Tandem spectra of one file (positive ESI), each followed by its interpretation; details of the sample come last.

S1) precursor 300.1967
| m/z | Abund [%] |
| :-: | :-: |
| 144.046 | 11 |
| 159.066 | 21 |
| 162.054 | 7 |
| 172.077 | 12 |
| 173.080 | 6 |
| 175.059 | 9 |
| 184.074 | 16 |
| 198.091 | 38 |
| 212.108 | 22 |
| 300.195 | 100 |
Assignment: No formula scored well. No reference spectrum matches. Elutes at 378 s.

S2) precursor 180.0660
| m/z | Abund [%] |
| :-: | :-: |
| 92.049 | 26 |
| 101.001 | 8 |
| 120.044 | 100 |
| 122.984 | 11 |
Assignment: Best ion formula, uncertain: C9H10NO3+. Elutes at 173 s.
Peak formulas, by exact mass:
120.044: C7H6NO+ loss of C2H4O2
92.049: C6H6N+ loss of C3H4O3
Candidates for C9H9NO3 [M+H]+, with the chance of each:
N-Acetylanthranilic acid, CC(=O)Nc1ccccc1C(=O)O, p=0.39
Methyl N-formylanthranilate, COC(=O)c1ccccc1NC=O, p=0.04
other, p=0.57

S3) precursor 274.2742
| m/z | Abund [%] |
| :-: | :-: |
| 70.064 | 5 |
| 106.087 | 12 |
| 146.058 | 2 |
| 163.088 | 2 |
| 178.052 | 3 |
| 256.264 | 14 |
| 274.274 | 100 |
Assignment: C16H36NO2+; most likely C16H35NO2 as [M+H]+. No structure assigned. Elutes at 307 s.

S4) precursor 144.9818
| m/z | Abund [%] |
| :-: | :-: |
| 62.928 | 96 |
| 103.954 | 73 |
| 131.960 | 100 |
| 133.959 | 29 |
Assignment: Reads as inorganic or metal-containing ion. Elutes at 683 s.

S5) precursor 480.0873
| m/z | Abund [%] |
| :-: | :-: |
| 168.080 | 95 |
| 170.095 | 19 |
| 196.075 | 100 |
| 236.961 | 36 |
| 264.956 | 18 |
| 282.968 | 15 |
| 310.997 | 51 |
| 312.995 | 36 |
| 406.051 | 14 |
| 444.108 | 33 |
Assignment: [M+H]+ of C25H19Cl2N3O3; best candidate, uncertain: CCOC(=O)c1cc(NC(=O)N(c2ccccc2)c2ccccc2)c2c(Cl)cc(Cl)cc2n1. Elutes at 457 s.
Peak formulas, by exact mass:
406.051: C22H14Cl2N3O+ loss of C3H6O2
310.997: C13H9Cl2N2O3+ loss of C12H11N
196.075: C13H10NO+
168.080: C12H10N+
Candidates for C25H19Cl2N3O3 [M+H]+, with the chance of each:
CCOC(=O)c1cc(NC(=O)N(c2ccccc2)c2ccccc2)c2c(Cl)cc(Cl)cc2n1, p=0.61
other, p=0.39

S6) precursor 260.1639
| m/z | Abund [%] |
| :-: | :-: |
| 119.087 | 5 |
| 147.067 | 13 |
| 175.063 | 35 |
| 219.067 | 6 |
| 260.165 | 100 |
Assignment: [M+H]+ of C16H21NO2, probably 2-heptyl-3-hydroxy-4(1H)-Quinolone, CCCCCCCc1nc2ccccc2c(O)c1O. Likely class: Quinolines and derivatives. Elutes at 586 s.
Peak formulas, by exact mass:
260.165: C16H22NO2+ (precursor)
175.063: C10H9NO2+•
147.067: C9H9NO+•
Candidates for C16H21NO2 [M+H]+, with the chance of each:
2-heptyl-3-hydroxy-4(1H)-Quinolone, CCCCCCCc1nc2ccccc2c(O)c1O, p=0.77
other, p=0.23

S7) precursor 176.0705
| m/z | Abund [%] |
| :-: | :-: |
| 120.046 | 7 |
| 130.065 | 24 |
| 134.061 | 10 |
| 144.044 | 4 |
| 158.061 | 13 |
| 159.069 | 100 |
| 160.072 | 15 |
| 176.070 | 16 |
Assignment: C10H10NO2+; most likely C10H9NO2 as [M+H]+. No structure assigned. A better scan would help confirm this. Elutes at 163 s.
Peak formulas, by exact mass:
176.070: C10H10NO2+ (precursor)
159.069: C10H9NO+•
144.044: C9H6NO+ loss of CH4O
134.061: C8H8NO+ loss of C2H2O
130.065: C9H8N+ loss of CH2O2
Candidates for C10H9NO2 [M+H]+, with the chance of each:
Cc1cc(O)c2ccccc2[n+]1[O-] (in silico), p=0.15
other, p=0.85

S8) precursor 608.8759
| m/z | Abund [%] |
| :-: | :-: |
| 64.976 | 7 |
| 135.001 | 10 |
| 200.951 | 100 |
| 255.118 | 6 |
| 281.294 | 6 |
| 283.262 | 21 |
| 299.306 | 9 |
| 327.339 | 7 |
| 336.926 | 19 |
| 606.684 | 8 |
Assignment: Reads as inorganic or metal-containing ion. Elutes at 667 s.

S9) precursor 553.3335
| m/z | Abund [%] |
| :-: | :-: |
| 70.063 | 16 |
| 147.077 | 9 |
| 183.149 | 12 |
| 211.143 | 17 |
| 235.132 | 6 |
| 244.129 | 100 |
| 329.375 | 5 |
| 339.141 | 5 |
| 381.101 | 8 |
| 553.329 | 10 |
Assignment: [M+H]+ of C26H44N6O7; a weak lead is CC(C)CC(N)C(=O)N1CCCC1C(=O)NC(C(=O)N1CCCC1C(=O)NC(CCC(N)=O)C(=O)O)C(C)C or something close to it. Elutes at 158 s.
Peak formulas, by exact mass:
553.329: C26H45N6O7+ (precursor)
339.141: C13H19N6O5+
244.129: C10H18N3O4+
235.132: C14H19O3+
211.143: C11H19N2O2+
183.149: C10H19N2O+
147.077: C5H11N2O3+
Candidates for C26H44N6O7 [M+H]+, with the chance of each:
CC(C)CC(N)C(=O)N1CCCC1C(=O)NC(C(=O)N1CCCC1C(=O)NC(CCC(N)=O)C(=O)O)C(C)C, p=0.51
other, p=0.49

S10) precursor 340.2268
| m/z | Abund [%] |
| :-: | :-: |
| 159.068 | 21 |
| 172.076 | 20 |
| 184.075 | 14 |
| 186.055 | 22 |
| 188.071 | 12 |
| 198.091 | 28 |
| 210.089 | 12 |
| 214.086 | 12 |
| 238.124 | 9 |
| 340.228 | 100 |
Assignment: Formula candidates: C22H30NO2+ (score 0.82, explains 55%). The first would be C22H29NO2 as [M+H]+. Assuming C22H30NO2+: assigned ions: 214.086 C13H12NO2+, 198.091 C13H12NO+, 188.071 C11H10NO2+, 186.055 C11H8NO2+, 184.075 C12H10NO+, 172.076 C11H10NO+. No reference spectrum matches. Elutes at 420 s.

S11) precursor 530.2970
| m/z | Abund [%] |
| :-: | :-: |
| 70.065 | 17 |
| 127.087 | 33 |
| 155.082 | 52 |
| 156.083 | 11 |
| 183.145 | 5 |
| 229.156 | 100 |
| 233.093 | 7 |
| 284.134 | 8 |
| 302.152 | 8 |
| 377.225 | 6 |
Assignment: Best ion formula, uncertain: C27H40N5O6+. This spectrum alone may not be enough to confirm it. Elutes at 210 s.

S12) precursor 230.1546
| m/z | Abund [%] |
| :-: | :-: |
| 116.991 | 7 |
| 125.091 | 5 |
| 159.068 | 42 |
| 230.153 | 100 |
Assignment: C15H20NO+; most likely C15H19NO as [M+H]+. No structure assigned. A better scan would help confirm this. Elutes at 288 s.
Peak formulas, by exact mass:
230.153: C15H20NO+ (precursor)
159.068: C10H9NO+•
Candidates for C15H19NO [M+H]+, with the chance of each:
2-hexyl-1H-quinolin-4-one, CCCCCCc1cc(=O)c2ccccc2[nH]1 (in silico), p=0.12
CC(C)CCCc1cc(=O)c2ccccc2[nH]1 (in silico), p=0.03
2-(2,3-dimethylbutyl)quinoline-4-one, CC(C)C(C)Cc1cc(=O)c2ccccc2[nH]1, p=0.03
other, p=0.82

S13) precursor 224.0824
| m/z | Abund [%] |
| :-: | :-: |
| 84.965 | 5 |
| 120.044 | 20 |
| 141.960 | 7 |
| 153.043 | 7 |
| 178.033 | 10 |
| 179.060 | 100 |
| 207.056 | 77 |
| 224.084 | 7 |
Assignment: [M+H]+ of C13H9N3O, probably phenazine-1-carboxamide, NC(=O)c1cccc2nc3ccccc3nc12. Likely class: Diazanaphthalenes. Elutes at 240 s.
Peak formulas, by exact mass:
207.056: C13H7N2O+ loss of NH3
179.060: C12H7N2+ loss of CH3NO
120.044: C7H6NO+ loss of C6H4N2
Candidates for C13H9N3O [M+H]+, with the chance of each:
phenazine-1-carboxamide, NC(=O)c1cccc2nc3ccccc3nc12, p=0.82
other, p=0.18

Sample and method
Organism: Pseudomonas aeruginosa
MS platform: impact HD
Sample: strain: PAO1; extract: ethyl acetate:methanol 1:1; time: 48 h; origin: laboratory strain; medium: dialyzed bovine submaxillary mucin SCFM2 artificial sputum medium
Dataset: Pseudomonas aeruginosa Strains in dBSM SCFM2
Keywords: strains, artificial sputum medium, workflow example
